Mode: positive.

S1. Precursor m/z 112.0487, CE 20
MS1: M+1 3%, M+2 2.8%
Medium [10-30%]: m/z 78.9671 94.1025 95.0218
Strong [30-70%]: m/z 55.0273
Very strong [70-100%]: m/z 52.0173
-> C4H6N3O+; most likely C4H5N3O as [M+H]+. No structure assigned. This scan alone may not settle the call. Estimated probability 0.93. RT = 223 s.
Assigned peaks: 52.0173: C3H2N+ (CH4N2O lost); 55.0273: C2H3N2+ (C2H3NO lost); 95.0218: C4H3N2O+ (NH3 lost)
Ranked candidates for C4H5N3O [M+H]+: Cytosine, N=c1ccnc(O)[nH]1 (0.40); Isocytosine, Nc1nc(=O)cc[nH]1 (0.06); something else (0.54)

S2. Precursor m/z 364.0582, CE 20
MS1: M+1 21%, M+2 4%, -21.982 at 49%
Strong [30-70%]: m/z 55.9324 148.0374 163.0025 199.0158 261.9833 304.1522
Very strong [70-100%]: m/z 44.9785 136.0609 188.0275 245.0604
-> Precursor loses C6H8O6 to 188.0275. RT = 223 s

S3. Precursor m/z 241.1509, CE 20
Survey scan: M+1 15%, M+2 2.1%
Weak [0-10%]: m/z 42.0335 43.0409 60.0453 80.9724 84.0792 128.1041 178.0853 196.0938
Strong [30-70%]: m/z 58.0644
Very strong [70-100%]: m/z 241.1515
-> Tentative composition C12H21N2O3+. Estimated probability 0.88. RT = 223 s.
Assigned peaks: 42.0335: C2H4N+ (C10H17NO3 lost); 58.0644: C3H8N+ (C9H13NO3 lost); 60.0453: C2H6NO+ (C10H15NO2 lost); 84.0792: C5H10N+ (C7H11NO3 lost); 178.0853: C10H12NO2+ (C2H9NO lost); 196.0938: C10H14NO3+ (C2H7N lost); 241.1515: C12H21N2O3+ precursor

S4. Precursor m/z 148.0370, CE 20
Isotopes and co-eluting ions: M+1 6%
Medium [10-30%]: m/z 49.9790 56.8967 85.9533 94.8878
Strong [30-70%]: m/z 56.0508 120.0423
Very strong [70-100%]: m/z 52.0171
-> Precursor loses CO to 120.0423. Formula candidates: C8H6NO2+, score 0.65. Assuming C8H6NO2+: fragment formulas: 120.0423 C7H6NO+, 52.0171 C3H2N+. RT = 223 s

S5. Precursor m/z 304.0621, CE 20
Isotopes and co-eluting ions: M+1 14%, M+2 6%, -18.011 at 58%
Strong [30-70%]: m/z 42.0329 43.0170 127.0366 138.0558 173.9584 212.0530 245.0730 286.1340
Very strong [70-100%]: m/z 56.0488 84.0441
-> Low-mass fragments fit 56.0488 C3H6N+, 43.0170 C2H3O+, 42.0329 C2H4N+. RT = 223 s

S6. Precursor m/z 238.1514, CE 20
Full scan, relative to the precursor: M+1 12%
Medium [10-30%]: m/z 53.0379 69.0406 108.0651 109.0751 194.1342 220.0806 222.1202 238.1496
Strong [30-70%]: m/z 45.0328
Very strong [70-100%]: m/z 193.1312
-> Tentative composition C12H20N3O2+. This scan alone may not settle the call. Estimated probability 0.77. RT = 223 s.
Assigned peaks: 45.0328: C2H5O+ (C10H15N3O lost); 53.0379: C4H5+ (C8H15N3O2 lost); 109.0751: C6H9N2+ (C6H11NO2 lost); 193.1312: C11H17N2O+ (CH3NO lost); 222.1202: C11H16N3O2+ (CH4 lost)

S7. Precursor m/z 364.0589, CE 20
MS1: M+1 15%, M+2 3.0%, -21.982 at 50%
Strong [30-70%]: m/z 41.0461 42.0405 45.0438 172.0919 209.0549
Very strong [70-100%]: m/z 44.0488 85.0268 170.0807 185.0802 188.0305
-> Tentative composition C14H15NNaO9+. Another ion of the same compound would help confirm this. Estimated probability 0.54. RT = 224 s.
Assigned peaks: 44.0488: C2H6N+; 170.0807: C8H12NO3+ (C6H3NaO6 lost); 185.0802: C9H13O4+ (C5H2NNaO5 lost); 188.0305: C8H7NNaO3+ (C6H8O6 lost); 209.0549: C12H10NaO2+ (C2H5NO7 lost)

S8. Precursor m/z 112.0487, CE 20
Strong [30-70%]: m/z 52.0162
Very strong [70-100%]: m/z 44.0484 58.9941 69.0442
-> Tentative composition C4H6N3O+. This scan alone may not settle the call. Estimated probability 0.77. RT = 224 s.
Assigned peaks: 44.0484: C2H6N+ (C2N2O lost); 52.0162: C3H2N+ (CH4N2O lost); 69.0442: C3H5N2+ (HNCO lost)
Ranked candidates for C4H5N3O [M+H]+: Cytosine, N=c1ccnc(O)[nH]1 (0.21); something else (0.79)

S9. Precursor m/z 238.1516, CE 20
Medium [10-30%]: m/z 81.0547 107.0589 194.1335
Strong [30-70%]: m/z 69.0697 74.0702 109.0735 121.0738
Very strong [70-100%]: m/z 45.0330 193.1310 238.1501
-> Precursor loses CH3NO to 193.1310. Low-mass fragments fit 74.0702 C2H8N3+, 69.0697 C5H9+, 45.0330 C2H5O+. RT = 224 s

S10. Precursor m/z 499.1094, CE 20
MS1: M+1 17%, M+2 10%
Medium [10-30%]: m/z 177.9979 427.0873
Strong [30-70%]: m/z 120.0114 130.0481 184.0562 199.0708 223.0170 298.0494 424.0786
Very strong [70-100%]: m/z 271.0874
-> Precursor loses C2H5NO2 to 424.0786. RT = 224 s

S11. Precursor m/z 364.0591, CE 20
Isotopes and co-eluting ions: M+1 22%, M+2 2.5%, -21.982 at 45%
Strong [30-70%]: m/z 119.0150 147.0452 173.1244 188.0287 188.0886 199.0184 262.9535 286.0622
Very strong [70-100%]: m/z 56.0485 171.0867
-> Precursor loses C6H8O6 to 188.0287. Low-mass fragments fit 56.0485 C3H6N+. RT = 224 s

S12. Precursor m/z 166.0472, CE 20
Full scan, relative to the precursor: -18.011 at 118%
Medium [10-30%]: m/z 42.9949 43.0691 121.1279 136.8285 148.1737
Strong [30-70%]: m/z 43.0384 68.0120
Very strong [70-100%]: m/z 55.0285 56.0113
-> Tentative composition C8H8NO3+. This scan alone may not settle the call. Some main peaks are unassigned, so the spectrum may be mixed. RT = 224 s

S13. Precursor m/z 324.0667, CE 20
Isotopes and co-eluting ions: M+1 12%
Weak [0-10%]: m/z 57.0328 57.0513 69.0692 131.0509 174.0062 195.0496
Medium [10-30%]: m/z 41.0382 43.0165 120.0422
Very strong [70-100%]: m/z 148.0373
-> Precursor loses C6H8O6 to 148.0373. Low-mass fragments fit 69.0692 C5H9+, 57.0328 C3H5O+, 43.0165 C2H3O+, 41.0382 C3H5+. RT = 224 s

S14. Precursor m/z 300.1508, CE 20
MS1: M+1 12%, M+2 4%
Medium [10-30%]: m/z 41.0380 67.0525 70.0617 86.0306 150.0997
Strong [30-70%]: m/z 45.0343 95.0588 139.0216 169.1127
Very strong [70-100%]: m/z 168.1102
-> C13H22N3O5+; most likely C13H21N3O5 as [M+H]+. No structure assigned. Estimated probability 0.76. RT = 224 s.
Assigned peaks: 41.0380: C3H5+; 45.0343: C2H5O+; 67.0525: C5H7+; 95.0588: C5H7N2+
Ranked candidates for C13H21N3O5 [M+H]+: CCC(=O)NCCc1cn(C2OC(CO)C(O)C2O)cn1 (0.41); something else (0.59)

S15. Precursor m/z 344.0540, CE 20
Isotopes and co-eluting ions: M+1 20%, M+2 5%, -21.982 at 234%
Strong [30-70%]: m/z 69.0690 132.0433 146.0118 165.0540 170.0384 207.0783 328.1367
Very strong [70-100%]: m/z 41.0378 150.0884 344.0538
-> C11H15NNaO10+; most likely C11H15NO10 as [M+Na]+. No structure assigned. Another ion of the same compound would help confirm this. Estimated probability 0.73. RT = 225 s.
Assigned peaks: 41.0378: C3H5+; 69.0690: C5H9+; 132.0433: C8H6NO+; 150.0884: C7H13NNaO+ (C4H2O9 lost); 165.0540: C9H9O3+ (C2H6NNaO7 lost); 344.0538: C11H15NNaO10+ precursor

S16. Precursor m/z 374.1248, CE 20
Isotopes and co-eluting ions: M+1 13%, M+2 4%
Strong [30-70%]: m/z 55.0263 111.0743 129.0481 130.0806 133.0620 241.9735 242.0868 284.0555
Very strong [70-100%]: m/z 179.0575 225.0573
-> Precursor loses C5H8O4 to 242.0868. RT = 225 s

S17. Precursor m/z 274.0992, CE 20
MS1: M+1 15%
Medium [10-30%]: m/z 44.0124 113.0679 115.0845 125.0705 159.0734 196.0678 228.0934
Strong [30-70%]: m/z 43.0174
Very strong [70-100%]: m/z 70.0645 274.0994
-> Tentative composition C10H16N3O6+. This scan alone may not settle the call. Estimated probability 0.76. RT = 225 s.
Assigned peaks: 43.0174: C2H3O+; 44.0124: CH2NO+; 70.0645: C4H8N+; 115.0845: C5H11N2O+ (C5H5NO5 lost); 125.0705: C6H9N2O+ (C4H7NO5 lost); 274.0994: C10H16N3O6+ precursor

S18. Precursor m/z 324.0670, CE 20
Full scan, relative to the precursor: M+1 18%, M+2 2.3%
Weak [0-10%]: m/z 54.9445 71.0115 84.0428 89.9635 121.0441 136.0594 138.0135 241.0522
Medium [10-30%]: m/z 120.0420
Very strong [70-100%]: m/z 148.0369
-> Precursor loses C6H8O6 to 148.0369. Low-mass fragments fit 71.0115 C3H3O2+. RT = 225 s

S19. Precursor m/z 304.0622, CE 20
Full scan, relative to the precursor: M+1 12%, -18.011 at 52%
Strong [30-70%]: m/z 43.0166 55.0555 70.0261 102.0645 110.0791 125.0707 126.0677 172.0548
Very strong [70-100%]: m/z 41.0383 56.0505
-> Low-mass fragments fit 56.0505 C3H6N+, 55.0555 C4H7+, 43.0166 C2H3O+, 41.0383 C3H5+. RT = 225 s

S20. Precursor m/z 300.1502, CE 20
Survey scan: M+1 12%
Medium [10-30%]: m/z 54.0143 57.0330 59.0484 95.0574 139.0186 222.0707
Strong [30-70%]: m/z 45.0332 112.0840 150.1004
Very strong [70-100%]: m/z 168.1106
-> C13H22N3O5+; most likely C13H21N3O5 as [M+H]+. No structure assigned. This scan alone may not settle the call. Estimated probability 0.77. RT = 225 s.
Assigned peaks: 45.0332: C2H5O+; 57.0330: C3H5O+; 59.0484: C3H7O+; 150.1004: C8H12N3+ (C5H10O5 lost); 168.1106: C8H14N3O+ (C5H8O4 lost)
Ranked candidates for C13H21N3O5 [M+H]+: CCC(=O)NCCc1cn(C2OC(CO)C(O)C2O)cn1 (0.30); something else (0.70)

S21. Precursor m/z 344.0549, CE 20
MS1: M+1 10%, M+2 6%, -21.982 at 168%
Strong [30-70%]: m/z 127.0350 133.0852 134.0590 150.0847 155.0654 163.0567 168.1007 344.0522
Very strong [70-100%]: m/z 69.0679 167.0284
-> Low-mass fragments fit 69.0679 C5H9+. RT = 225 s

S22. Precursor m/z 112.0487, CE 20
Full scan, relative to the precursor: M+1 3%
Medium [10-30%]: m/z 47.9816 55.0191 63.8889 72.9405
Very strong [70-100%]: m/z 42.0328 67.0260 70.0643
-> Composition C4H6N3O+; not identified further. This scan alone may not settle the call. Some main peaks are unassigned, so the spectrum may be mixed. RT = 225 s

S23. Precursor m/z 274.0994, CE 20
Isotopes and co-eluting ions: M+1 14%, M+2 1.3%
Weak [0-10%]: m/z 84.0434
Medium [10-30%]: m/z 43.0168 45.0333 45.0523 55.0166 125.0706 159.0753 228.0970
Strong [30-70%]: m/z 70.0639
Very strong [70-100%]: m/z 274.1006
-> Tentative composition C10H16N3O6+. This scan alone may not settle the call. Estimated probability 0.75. RT = 226 s.
Assigned peaks: 43.0168: C2H3O+; 45.0333: C2H5O+; 55.0166: C3H3O+; 70.0639: C4H8N+; 84.0434: C4H6NO+ (C6H10N2O5 lost); 125.0706: C6H9N2O+ (C4H7NO5 lost); 159.0753: C6H11N2O3+ (C4H5NO3 lost); 228.0970: C9H14N3O4+ (CH2O2 lost); 274.1006: C10H16N3O6+ precursor

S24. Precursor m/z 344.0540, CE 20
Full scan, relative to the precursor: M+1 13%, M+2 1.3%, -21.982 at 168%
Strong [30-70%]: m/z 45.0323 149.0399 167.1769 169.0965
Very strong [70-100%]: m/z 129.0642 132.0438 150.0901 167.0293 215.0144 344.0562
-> C11H15NNaO10+; most likely C11H15NO10 as [M+Na]+. No structure assigned. Another ion of the same compound would help confirm this. Estimated probability 0.72. RT = 226 s.
Assigned peaks: 45.0323: C2H5O+; 132.0438: C8H6NO+; 167.0293: C6H8NaO4+ (C5H7NO6 lost); 215.0144: C6H8NaO7+ (C5H7NO3 lost); 344.0562: C11H15NNaO10+ precursor

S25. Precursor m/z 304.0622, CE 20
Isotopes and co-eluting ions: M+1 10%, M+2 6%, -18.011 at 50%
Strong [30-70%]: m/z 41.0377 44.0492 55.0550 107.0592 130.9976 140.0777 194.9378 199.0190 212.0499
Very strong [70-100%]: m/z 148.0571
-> Low-mass fragments fit 55.0550 C4H7+, 44.0492 C2H6N+, 41.0377 C3H5+. RT = 226 s

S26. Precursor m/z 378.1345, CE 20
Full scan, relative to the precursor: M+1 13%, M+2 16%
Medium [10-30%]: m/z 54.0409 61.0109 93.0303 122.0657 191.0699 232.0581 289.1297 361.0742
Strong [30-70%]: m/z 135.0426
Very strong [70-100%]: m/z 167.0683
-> Tentative composition C15H24NO10+. This scan alone may not settle the call. Estimated probability 0.71. RT = 226 s.
Assigned peaks: 135.0426: C8H7O2+; 167.0683: C9H11O3+; 191.0699: C11H11O3+ (C4H13NO7 lost); 232.0581: C12H10NO4+ (C3H14O6 lost); 289.1297: C13H21O7+ (C2H3NO3 lost)

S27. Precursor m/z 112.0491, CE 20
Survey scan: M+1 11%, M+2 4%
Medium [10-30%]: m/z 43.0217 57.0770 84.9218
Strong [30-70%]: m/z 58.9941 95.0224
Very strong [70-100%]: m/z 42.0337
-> Tentative composition C4H6N3O+. Estimated probability 0.51. RT = 226 s.
Assigned peaks: 42.0337: C2H4N+ (C2H2N2O lost); 95.0224: C4H3N2O+ (NH3 lost)
Ranked candidates for C4H5N3O [M+H]+: Cytosine, N=c1ccnc(O)[nH]1 (0.30); something else (0.70)

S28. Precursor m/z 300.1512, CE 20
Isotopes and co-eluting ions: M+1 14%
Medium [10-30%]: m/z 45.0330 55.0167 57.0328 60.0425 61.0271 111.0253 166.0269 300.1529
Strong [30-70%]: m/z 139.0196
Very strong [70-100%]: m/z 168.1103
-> C13H22N3O5+; most likely C13H21N3O5 as [M+H]+. No structure assigned. This scan alone may not settle the call. Estimated probability 0.77. RT = 226 s.
Assigned peaks: 45.0330: C2H5O+; 55.0167: C3H3O+; 57.0328: C3H5O+; 60.0425: C2H6NO+; 61.0271: C2H5O2+; 168.1103: C8H14N3O+ (C5H8O4 lost); 300.1529: C13H22N3O5+ precursor
Ranked candidates for C13H21N3O5 [M+H]+: CCC(=O)NCCc1cn(C2OC(CO)C(O)C2O)cn1 (0.30); something else (0.70)

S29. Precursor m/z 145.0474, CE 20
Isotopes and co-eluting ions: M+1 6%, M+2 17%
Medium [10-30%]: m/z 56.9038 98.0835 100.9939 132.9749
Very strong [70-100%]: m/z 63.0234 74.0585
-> Tentative composition C6H9O4+. This scan alone may not settle the call. Some main peaks are unassigned, so the spectrum may be mixed. RT = 226 s

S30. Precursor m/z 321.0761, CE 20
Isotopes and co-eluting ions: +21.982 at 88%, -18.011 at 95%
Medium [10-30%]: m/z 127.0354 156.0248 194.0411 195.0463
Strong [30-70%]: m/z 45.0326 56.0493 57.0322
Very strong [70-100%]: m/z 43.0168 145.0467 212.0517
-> Tentative composition C12H17O10+. This scan alone may not settle the call. Estimated probability 0.80. RT = 226 s.
Assigned peaks: 43.0168: C2H3O+; 45.0326: C2H5O+; 57.0322: C3H5O+

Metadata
Sample origin: Homo sapiens
Instrument: Bruker TIMS tof MS
Sample: extract: untreated raw urine; material: urine; sample source: Urine; chromatography: Reversed phase; Bruker Intensity Solo 1.8 C18-2 (2.1 × 100 mm 1.8 μm 90 Å); factor: Metabolite peak Area
Title: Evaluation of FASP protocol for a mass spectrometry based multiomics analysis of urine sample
